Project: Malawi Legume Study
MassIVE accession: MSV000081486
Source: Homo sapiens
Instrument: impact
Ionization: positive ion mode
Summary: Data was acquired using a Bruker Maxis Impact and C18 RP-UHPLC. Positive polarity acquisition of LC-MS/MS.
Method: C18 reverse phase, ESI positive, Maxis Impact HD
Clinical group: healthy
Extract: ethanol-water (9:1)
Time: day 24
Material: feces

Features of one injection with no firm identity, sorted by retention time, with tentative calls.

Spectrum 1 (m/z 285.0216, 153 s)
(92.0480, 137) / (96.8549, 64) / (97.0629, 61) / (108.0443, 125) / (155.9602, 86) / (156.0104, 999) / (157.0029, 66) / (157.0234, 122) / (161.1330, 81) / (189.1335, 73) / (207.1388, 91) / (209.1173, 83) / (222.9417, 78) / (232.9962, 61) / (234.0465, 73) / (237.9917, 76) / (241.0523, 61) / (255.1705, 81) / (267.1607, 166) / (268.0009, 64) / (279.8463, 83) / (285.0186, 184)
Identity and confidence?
[M+H]+ of C10H9ClN4O2S; best candidate, uncertain: Sulfachloropyridazine, Nc1ccc(S(=O)(=O)Nc2ccc(Cl)nn2)cc1. Class: Benzene and substituted derivatives. Confidence 0.56.
Assigned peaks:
108.0443 = C6H6NO+ loss of C4H4ClN3OS
285.0186 = C10H10ClN4O2S+ precursor
Candidates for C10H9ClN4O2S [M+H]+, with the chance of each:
Sulfachloropyridazine, Nc1ccc(S(=O)(=O)Nc2ccc(Cl)nn2)cc1 56%
Sulfaclozine, Nc1ccc(S(=O)(=O)Nc2cncc(Cl)n2)cc1 36%
something else 8%

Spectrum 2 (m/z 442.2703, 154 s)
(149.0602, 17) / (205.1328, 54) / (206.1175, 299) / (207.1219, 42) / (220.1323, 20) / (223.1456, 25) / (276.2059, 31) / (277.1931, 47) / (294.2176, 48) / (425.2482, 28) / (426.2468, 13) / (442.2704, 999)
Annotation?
Ion C25H36N3O4+, likely [M+H]+ of C25H35N3O4; structure open. Class: Phenols. Confidence 0.87.
Assigned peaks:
149.0602 = C9H9O2+
205.1328 = C12H17N2O+
206.1175 = C12H16NO2+
220.1323 = C13H18NO2+
223.1456 = C12H19N2O2+
276.2059 = C16H26N3O+ loss of C9H10O3
294.2176 = C16H28N3O2+ loss of C9H8O2
442.2704 = C25H36N3O4+ precursor
Candidates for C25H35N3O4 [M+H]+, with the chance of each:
NCCCCN(CCCNC(=O)CCc1ccc(O)cc1)C(=O)CCc1ccc(O)cc1 (in silico) 11%
O=C(CCc1ccc(O)cc1)NCCCCNCCCNC(=O)CCc1ccc(O)cc1 (in silico) 5%
something else 84%

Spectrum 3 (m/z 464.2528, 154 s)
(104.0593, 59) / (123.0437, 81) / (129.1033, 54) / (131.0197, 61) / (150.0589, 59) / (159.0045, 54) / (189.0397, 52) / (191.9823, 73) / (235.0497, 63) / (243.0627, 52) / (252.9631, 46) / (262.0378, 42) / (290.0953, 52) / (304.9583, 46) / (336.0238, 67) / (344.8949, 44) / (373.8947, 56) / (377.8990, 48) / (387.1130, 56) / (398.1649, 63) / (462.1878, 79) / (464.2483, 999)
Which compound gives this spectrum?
Composition C25H35N3NaO4+; not identified further. Another ion of the same compound would help confirm this.

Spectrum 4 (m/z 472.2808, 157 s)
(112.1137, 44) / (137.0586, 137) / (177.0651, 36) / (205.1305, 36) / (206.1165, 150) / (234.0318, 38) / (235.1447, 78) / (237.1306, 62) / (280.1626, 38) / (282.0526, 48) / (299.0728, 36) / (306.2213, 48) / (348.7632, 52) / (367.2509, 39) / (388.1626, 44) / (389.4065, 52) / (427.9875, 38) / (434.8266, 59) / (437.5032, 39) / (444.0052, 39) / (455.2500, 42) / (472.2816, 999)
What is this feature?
Composition C26H38N3O5+; not identified further. A better scan would help confirm this.

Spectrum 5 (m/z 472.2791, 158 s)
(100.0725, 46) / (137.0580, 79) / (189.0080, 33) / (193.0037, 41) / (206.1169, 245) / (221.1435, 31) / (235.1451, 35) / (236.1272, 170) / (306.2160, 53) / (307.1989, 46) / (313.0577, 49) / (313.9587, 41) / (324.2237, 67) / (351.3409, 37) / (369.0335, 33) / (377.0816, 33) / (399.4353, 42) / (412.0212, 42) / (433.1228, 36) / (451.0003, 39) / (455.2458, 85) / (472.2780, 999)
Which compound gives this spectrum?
Best ion formula, uncertain: C26H38N3O5+. A better scan would help confirm this.

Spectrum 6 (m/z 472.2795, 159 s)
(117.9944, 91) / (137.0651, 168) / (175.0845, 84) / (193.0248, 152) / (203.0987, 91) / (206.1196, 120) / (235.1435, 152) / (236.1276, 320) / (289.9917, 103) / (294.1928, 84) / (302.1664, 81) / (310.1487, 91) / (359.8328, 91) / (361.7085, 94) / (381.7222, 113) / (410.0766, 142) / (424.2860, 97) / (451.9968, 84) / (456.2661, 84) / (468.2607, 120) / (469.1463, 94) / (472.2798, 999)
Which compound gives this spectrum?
Best ion formula, uncertain: C26H38N3O5+. A better scan would help confirm this.

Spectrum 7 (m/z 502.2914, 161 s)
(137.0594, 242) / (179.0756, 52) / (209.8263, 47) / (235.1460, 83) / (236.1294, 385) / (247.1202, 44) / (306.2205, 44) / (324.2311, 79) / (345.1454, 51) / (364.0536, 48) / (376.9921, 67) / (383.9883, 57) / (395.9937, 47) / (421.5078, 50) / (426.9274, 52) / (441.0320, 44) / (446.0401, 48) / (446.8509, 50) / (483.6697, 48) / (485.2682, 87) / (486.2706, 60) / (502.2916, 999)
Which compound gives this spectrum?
Best ion formula, uncertain: C27H40N3O6+. Confidence 0.63.
Assigned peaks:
137.0594 = C8H9O2+
235.1460 = C13H19N2O2+
236.1294 = C13H18NO3+
306.2205 = C22H28N+ loss of C5H12N2O6
324.2311 = C22H30NO+ loss of C5H10N2O5
345.1454 = C18H21N2O5+ loss of C9H19NO
485.2682 = C27H37N2O6+ loss of NH3
502.2916 = C27H40N3O6+ precursor

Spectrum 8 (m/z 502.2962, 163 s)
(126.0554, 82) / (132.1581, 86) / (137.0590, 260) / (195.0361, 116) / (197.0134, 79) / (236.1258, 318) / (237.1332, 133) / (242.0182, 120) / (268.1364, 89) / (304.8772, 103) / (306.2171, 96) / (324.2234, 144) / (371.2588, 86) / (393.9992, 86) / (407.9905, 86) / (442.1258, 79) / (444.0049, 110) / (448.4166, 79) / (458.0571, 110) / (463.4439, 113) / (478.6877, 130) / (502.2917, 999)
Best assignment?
Best ion formula, uncertain: C27H40N3O6+. A better scan would help confirm this.

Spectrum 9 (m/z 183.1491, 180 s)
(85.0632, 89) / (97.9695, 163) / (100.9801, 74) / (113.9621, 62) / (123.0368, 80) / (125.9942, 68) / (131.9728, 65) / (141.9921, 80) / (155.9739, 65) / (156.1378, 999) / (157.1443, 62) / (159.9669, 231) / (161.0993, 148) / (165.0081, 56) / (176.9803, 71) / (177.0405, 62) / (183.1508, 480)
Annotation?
Best ion formula, uncertain: C10H19N2O+. Confidence 0.55.
Assigned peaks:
156.1378 = C9H18NO+ loss of HCN
183.1508 = C10H19N2O+ precursor

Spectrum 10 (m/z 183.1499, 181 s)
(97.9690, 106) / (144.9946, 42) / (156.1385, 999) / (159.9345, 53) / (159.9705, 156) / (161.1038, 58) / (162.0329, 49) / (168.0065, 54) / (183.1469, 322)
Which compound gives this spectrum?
Ion C10H19N2O+, likely [M+H]+ of C10H18N2O; structure open. A better scan would help confirm this. Confidence 0.88.
Assigned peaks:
156.1385 = C9H18NO+ loss of HCN

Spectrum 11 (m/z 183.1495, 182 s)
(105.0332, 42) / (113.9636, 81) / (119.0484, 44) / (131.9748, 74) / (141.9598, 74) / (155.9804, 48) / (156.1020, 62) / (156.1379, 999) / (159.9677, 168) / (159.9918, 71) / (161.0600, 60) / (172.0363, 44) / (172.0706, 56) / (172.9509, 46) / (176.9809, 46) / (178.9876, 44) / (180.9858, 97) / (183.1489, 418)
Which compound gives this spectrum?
Ion C10H19N2O+, likely [M+H]+ of C10H18N2O; structure open. A better scan would help confirm this. Confidence 0.82.
Assigned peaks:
156.1379 = C9H18NO+ loss of HCN
183.1489 = C10H19N2O+ precursor

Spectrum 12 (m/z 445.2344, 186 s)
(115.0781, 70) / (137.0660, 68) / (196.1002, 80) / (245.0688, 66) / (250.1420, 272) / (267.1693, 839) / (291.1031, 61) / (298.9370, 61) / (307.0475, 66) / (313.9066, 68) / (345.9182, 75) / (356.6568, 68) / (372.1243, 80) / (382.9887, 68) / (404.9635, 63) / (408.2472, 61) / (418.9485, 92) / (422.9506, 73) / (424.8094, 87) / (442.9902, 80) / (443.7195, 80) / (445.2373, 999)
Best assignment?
Best ion formula, uncertain: C24H33N2O6+. Confidence 0.55.
Assigned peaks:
267.1693 = C14H23N2O3+ loss of C10H10O3
445.2373 = C24H33N2O6+ precursor
Candidates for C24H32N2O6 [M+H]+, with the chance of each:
JBIR-94, COc1cc(CCC(=O)NCCCCNC(=O)CCc2ccc(O)c(OC)c2)ccc1O 22%
something else 78%

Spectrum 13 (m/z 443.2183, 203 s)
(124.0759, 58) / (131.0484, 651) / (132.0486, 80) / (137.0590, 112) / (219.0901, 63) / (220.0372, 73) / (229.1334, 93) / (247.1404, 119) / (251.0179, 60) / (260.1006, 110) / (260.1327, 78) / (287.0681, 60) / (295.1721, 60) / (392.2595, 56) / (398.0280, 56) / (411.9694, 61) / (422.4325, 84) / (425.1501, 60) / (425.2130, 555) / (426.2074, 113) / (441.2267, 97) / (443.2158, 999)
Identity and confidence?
Best ion formula, uncertain: C24H31N2O6+. A better scan would help confirm this. Confidence 0.86.
Assigned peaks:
124.0759 = C7H10NO+
131.0484 = C9H7O+
137.0590 = C8H9O2+
219.0901 = C15H11N2+
229.1334 = C14H17N2O+
287.0681 = C14H11N2O5+ loss of C10H20O
443.2158 = C24H31N2O6+ precursor

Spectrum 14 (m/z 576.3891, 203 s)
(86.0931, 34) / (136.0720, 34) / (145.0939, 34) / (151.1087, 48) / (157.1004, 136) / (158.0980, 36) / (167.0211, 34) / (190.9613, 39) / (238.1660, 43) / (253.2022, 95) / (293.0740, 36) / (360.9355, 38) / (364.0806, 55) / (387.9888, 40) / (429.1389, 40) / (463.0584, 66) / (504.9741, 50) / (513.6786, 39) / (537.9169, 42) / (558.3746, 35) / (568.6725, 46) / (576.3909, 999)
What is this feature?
Best ion formula, uncertain: C33H54NO7+. A better scan would help confirm this.

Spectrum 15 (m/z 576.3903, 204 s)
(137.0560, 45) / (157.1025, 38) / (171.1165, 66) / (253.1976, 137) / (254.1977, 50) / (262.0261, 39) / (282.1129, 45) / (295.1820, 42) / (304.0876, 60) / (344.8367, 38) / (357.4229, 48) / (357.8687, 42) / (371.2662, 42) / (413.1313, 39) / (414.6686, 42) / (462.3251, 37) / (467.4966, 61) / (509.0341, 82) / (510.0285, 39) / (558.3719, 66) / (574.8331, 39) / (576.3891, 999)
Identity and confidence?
Best ion formula, uncertain: C33H54NO7+.

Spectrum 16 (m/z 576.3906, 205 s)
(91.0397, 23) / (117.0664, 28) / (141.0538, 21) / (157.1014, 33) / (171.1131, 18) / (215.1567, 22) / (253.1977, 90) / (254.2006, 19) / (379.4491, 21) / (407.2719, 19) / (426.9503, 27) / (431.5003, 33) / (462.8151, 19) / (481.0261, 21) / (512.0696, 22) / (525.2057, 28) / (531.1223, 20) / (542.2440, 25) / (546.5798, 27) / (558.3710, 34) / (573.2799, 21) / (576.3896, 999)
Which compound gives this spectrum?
Best ion formula, uncertain: C33H54NO7+.

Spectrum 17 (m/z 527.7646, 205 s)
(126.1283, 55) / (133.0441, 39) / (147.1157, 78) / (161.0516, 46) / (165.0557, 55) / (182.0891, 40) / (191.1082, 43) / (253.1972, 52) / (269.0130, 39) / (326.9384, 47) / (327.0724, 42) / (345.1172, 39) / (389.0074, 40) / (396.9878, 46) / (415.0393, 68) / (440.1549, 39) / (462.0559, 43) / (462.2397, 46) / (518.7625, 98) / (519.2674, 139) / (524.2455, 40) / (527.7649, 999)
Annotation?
By mass alone: 126.1283 C8H16N+. No formula scored well. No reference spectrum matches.

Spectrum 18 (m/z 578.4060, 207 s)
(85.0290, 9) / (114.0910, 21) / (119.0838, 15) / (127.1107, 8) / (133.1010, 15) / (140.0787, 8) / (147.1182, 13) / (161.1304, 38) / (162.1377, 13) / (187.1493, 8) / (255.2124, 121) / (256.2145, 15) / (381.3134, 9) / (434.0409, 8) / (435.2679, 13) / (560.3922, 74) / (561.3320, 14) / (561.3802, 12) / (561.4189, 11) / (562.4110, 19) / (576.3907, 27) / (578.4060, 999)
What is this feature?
Best ion formula, uncertain: C33H56NO7+. Confidence 0.87.
Assigned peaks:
85.0290 = C4H5O2+
114.0910 = C6H12NO+
127.1107 = C8H15O+
133.1010 = C10H13+
187.1493 = C14H19+
255.2124 = C19H27+
381.3134 = C27H41O+ loss of C6H15NO6
560.3922 = C33H54NO6+ loss of H2O
561.3802 = C33H53O7+ loss of NH3
578.4060 = C33H56NO7+ precursor
Candidates, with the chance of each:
CC1CCC2(NC1)OC1CC3C4CCC5CC(OC6OC(CO)C(O)C(O)C6O)CCC5(C)C4CCC3(C)C1C2C as [M+H]+ 32%
Capsicastrine, CC1CCC(C(C)C2C(O)CC3C4CC=C5CC(OC6OC(CO)C(O)C(O)C6O)CCC5(C)C4CCC32C)NC1 as [M+H]+ 17%
Jurubin, CC(CCC1(O)OC2CC3C4CCC5CC(N)CCC5(C)C4CCC3(C)C2C1C)COC1OC(CO)C(O)C(O)C1O as [M+H-H2O]+ 8%
CC1CC=C(C(C)C2CCC3C4CC(O)C5CC(OC6OC(CO)C(O)C(O)C6O)CCC5(C)C4CCC23C)NC1 as [M+H]+ 5%
something else 38%

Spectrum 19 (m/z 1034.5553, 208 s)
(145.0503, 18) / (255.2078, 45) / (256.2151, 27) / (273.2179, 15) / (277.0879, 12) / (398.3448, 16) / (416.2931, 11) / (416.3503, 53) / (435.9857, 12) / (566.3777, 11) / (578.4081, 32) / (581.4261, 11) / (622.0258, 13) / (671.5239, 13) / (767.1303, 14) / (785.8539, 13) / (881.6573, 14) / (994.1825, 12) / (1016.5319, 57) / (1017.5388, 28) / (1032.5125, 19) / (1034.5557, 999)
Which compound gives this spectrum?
Composition C50H84NO21+; not identified further.

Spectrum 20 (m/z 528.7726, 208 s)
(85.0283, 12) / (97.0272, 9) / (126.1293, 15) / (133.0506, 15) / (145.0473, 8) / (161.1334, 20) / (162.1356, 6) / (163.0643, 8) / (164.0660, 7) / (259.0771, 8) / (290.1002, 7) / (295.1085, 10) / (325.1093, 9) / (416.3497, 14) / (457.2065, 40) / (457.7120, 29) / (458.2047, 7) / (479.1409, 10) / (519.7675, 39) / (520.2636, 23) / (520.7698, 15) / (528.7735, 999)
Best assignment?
By mass alone: 161.1334 C12H17+, 85.0283 C4H5O2+. No formula scored well. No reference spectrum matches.

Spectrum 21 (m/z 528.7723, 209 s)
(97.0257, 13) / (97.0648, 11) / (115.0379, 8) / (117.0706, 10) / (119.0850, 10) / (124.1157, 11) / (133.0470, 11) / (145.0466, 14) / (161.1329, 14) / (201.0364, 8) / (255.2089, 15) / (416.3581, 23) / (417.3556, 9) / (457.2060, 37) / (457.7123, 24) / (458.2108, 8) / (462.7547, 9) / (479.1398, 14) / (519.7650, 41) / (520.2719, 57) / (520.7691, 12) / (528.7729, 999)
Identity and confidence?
By mass alone: 161.1329 C12H17+, 117.0706 C9H9+. No formula scored well. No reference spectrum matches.

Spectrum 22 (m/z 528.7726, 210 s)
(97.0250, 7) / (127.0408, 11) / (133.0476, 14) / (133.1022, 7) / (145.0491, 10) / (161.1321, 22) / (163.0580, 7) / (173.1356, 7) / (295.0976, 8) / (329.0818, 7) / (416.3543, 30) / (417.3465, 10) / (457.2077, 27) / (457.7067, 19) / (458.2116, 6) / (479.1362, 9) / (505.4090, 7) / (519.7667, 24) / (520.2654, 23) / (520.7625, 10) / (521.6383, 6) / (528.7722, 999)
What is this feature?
By mass alone: 133.1022 C10H13+. No formula scored well. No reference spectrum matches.
